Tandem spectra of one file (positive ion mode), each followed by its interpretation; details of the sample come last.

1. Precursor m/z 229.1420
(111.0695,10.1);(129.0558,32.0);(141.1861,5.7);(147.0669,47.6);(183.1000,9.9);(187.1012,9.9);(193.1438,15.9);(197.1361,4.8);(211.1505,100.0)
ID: Ion formula probably C12H21O4+. This scan alone may not settle the call. Some main peaks are unassigned, so the spectrum may be mixed. It comes off at 10.5 min.

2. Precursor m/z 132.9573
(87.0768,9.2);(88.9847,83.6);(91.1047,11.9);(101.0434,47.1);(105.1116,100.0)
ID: Reads as inorganic or metal-containing ion. This scan alone may not settle the call. It comes off at 10.5 min.

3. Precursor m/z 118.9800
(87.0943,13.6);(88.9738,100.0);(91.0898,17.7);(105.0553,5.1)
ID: Reads as inorganic or metal-containing ion. It comes off at 10.5 min.

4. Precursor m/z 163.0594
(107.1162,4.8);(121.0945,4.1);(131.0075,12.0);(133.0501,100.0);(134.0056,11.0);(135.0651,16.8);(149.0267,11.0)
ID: Ion formula probably C6H11O5+. This scan alone may not settle the call. It comes off at 10.5 min.
Assigned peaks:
  135.0651 C5H11O4+ (CO lost)
  133.0501 C5H9O4+ (CH2O lost)

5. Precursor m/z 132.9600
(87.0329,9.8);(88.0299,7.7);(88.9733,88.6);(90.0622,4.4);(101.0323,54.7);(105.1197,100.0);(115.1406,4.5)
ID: Reads as inorganic or metal-containing ion. This scan alone may not settle the call. It comes off at 10.5 min.

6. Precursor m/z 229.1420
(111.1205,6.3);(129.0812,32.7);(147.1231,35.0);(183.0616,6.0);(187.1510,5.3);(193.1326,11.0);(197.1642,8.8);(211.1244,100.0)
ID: Ion formula probably C12H21O4+. This scan alone may not settle the call. Some main peaks are unassigned, so the spectrum may be mixed. It comes off at 10.5 min.

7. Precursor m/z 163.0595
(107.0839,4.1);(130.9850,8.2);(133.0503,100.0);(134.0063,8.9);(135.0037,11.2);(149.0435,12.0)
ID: Ion formula probably C6H11O5+. This scan alone may not settle the call. It comes off at 10.6 min.
Assigned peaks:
  149.0435 C5H9O5+ (CH2 lost)
  133.0503 C5H9O4+ (CH2O lost)

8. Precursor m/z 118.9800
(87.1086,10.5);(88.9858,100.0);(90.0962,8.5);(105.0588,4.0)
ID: Reads as inorganic or metal-containing ion. This scan alone may not settle the call. It comes off at 10.6 min.

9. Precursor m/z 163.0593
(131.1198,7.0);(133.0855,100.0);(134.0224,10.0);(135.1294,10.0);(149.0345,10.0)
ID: Ion formula probably C6H11O5+. This scan alone may not settle the call. Some main peaks are unassigned, so the spectrum may be mixed. It comes off at 10.6 min.

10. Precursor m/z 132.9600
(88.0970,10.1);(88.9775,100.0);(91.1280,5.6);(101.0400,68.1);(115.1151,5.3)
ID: Reads as inorganic or metal-containing ion. This scan alone may not settle the call. It comes off at 10.6 min.

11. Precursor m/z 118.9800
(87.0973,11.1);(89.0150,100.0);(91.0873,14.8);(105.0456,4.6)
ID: Reads as inorganic or metal-containing ion. This scan alone may not settle the call. It comes off at 10.6 min.

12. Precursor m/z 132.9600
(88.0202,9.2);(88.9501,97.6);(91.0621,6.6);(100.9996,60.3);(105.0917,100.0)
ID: Reads as inorganic or metal-containing ion. This scan alone may not settle the call. It comes off at 10.6 min.

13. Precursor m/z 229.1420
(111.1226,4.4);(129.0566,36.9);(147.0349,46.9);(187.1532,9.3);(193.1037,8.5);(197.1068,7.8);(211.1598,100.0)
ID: Ion formula probably C12H21O4+. This scan alone may not settle the call. Some main peaks are unassigned, so the spectrum may be mixed. It comes off at 10.6 min.

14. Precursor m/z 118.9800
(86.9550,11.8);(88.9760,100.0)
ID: Reads as inorganic or metal-containing ion. It comes off at 10.6 min.

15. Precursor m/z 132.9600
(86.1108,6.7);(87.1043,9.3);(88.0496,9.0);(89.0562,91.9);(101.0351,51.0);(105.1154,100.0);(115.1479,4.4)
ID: Reads as inorganic or metal-containing ion. This scan alone may not settle the call. It comes off at 10.6 min.

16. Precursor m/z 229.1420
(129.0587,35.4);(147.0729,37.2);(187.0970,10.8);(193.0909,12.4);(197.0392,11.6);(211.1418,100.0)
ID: Ion formula probably C12H21O4+. This scan alone may not settle the call. Some main peaks are unassigned, so the spectrum may be mixed. It comes off at 10.6 min.

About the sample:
Organism or sample type: Homo sapiens
Mass spectrometer: LTQ Orbitrap Velos (Thermo Scientific)
Preparation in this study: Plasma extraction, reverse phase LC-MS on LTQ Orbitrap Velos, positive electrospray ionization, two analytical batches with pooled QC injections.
Material: maternal plasma
Project: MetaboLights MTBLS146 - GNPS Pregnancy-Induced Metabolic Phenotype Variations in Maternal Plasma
Tags: Homo sapiens
